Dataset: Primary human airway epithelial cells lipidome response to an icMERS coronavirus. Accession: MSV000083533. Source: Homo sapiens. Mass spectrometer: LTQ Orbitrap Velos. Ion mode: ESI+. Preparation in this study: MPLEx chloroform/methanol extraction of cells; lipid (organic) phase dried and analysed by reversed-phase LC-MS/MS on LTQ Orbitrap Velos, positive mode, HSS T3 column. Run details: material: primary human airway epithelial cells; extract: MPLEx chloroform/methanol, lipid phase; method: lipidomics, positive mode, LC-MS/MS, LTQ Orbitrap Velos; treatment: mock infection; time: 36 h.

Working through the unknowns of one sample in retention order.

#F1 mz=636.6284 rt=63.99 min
    266.285 17 [C18H36N+]
    281.248 10 [C18H33O2+]
    284.295 36 [C18H38NO+]
    302.306 8 [C18H40NO2+]
    337.310 7 [C22H41O2+]
    352.358 3
    600.609 7 [C41H78NO+]
    618.619 100 [C41H80NO2+]
    636.627 16 [precursor]
Annotation?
Tentatively the lipid Cer 41:1;O2 (C41H81NO3, [M+H]+). Confidence 0.54.

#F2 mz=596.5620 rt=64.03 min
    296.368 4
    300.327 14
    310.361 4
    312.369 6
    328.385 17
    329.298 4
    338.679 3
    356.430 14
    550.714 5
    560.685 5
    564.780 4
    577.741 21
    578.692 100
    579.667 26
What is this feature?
Ion formula probably C37H74NO4+. A better scan would help confirm this.

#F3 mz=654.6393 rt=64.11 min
    95.086 5 [C7H11+]
    97.101 4
    109.101 4 [C8H13+]
    252.269 7 [C17H34N+]
    264.269 52 [C18H34N+]
    265.253 18 [C18H33O+]
    282.280 76 [C18H36NO+]
    300.290 77 [C18H38NO2+]
    318.301 30 [C18H40NO3+]
    354.373 22 [C23H48NO+]
    618.619 22 [C41H80NO2+]
    636.630 100 [C41H82NO3+]
    654.634 3 [precursor]
Identity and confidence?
Likely the lipid Cer 41:0;O3 (C41H83NO4, [M+H]+). Confidence 0.78.

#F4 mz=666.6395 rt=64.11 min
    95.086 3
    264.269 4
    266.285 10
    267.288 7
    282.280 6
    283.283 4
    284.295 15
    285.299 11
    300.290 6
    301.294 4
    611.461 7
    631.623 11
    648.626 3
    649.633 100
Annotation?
Composition C42H84NO4+; not identified further.

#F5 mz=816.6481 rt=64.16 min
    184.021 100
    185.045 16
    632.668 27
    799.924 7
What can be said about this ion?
Ion formula probably C46H91NO8P+. A better scan would help confirm this.

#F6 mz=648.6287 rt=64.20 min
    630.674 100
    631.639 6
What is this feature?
Composition C42H82NO3+; not identified further. A better scan would help confirm this. Much of the strong signal is not assigned to this ion.

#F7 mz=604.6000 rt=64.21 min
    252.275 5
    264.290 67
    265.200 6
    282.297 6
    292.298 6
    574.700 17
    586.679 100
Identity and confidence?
Composition C40H78NO2+; not identified further. A better scan would help confirm this. Much of the strong signal is not assigned to this ion.

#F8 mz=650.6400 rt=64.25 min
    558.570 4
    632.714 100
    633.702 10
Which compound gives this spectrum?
Likely inorganic or metal-containing ion. Confidence 0.65.

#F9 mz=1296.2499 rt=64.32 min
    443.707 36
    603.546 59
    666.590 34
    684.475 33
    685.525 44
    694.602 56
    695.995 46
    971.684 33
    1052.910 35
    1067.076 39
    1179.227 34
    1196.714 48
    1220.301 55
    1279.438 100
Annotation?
Ion formula probably C84H163N2O6+. Another ion of the same compound would help confirm this. Much of the strong signal is not assigned to this ion.

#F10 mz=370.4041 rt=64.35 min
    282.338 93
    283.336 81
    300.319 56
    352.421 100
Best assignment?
Ion formula probably C24H52NO+.

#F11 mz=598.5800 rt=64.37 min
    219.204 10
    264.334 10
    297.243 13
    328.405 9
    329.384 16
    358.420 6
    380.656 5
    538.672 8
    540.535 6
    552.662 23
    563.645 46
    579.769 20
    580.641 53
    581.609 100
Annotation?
Likely inorganic or metal-containing ion. Confidence 0.65.

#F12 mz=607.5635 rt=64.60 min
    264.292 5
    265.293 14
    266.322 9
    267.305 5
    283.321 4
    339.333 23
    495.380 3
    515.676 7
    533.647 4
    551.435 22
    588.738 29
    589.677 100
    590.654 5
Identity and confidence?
Ion formula probably C39H75O4+. A better scan would help confirm this.

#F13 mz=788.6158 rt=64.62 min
    184.039 100 [C11H6NO2+]
    184.939 6
    311.318 12
    603.654 24
    647.755 8
    770.774 3
Which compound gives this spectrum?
Tentatively the lipid PC 36:1 (C44H86NO8P, [M+H]+). A better scan would help confirm this. Confidence 0.69.

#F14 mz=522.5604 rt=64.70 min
    256.264 12 [C16H34NO+]
    270.279 5 [C17H36NO+]
    284.295 13 [C18H38NO+]
    522.560 100 [precursor]
Best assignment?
Ion formula probably C35H72NO+. Confidence 0.83.

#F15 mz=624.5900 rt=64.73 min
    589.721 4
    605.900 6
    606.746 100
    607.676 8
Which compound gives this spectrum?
Likely inorganic or metal-containing ion. Confidence 0.65.

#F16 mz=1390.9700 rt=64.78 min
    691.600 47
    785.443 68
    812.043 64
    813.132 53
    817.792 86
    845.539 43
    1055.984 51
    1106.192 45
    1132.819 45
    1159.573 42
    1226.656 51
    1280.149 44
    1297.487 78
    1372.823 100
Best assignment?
Ion formula probably C75H142NO17P2+. Another ion of the same compound would help confirm this.

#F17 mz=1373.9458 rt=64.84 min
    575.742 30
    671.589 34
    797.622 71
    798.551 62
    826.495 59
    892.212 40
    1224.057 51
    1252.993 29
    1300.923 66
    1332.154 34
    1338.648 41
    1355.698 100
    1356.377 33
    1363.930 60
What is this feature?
Ion formula probably C75H139O17P2+. Another ion of the same compound would help confirm this. Much of the strong signal is not assigned to this ion.

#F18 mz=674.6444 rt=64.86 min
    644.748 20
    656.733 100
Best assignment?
Composition C44H84NO3+; not identified further. A better scan would help confirm this. Much of the strong signal is not assigned to this ion.

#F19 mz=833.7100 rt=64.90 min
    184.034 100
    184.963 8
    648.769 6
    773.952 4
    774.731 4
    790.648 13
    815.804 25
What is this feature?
Ion formula probably C47H98N2O7P+. A better scan would help confirm this. Much of the strong signal is not assigned to this ion.

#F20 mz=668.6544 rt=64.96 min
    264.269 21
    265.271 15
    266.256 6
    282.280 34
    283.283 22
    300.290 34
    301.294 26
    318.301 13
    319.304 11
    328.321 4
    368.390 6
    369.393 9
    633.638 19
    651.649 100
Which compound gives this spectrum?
Composition C42H86NO4+; not identified further.

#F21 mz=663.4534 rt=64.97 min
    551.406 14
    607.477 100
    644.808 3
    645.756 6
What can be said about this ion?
Composition C42H64O4P+; not identified further. A better scan would help confirm this.

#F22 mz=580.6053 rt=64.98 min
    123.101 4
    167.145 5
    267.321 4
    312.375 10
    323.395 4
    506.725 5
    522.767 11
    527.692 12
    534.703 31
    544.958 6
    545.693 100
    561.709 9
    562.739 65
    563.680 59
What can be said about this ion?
Likely inorganic or metal-containing ion. Confidence 0.65.

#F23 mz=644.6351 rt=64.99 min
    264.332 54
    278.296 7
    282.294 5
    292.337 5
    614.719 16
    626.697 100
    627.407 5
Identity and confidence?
Composition C43H82NO2+; not identified further. A better scan would help confirm this. Much of the strong signal is not assigned to this ion.

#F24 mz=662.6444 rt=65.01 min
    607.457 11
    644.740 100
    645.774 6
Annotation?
Likely inorganic or metal-containing ion. Confidence 0.65.

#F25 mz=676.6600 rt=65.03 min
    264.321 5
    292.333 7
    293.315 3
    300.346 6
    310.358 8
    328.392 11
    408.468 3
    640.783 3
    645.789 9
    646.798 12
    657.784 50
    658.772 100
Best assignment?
Composition C44H86NO3+; not identified further. A better scan would help confirm this. Much of the strong signal is not assigned to this ion.

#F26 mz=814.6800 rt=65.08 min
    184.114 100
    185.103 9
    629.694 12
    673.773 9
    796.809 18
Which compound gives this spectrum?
Ion formula probably C46H93N3O6P+. A better scan would help confirm this.

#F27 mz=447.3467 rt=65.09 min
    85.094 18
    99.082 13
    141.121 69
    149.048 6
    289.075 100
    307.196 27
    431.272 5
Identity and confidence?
Ion formula probably C28H47O4+. Much of the strong signal is not assigned to this ion.

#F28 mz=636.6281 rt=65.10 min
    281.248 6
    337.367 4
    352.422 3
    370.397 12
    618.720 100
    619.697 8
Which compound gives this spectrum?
Ion formula probably C41H82NO3+.

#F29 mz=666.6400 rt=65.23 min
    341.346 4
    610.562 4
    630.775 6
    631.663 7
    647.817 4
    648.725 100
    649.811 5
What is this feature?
Ion formula probably C42H84NO4+. Much of the strong signal is not assigned to this ion.
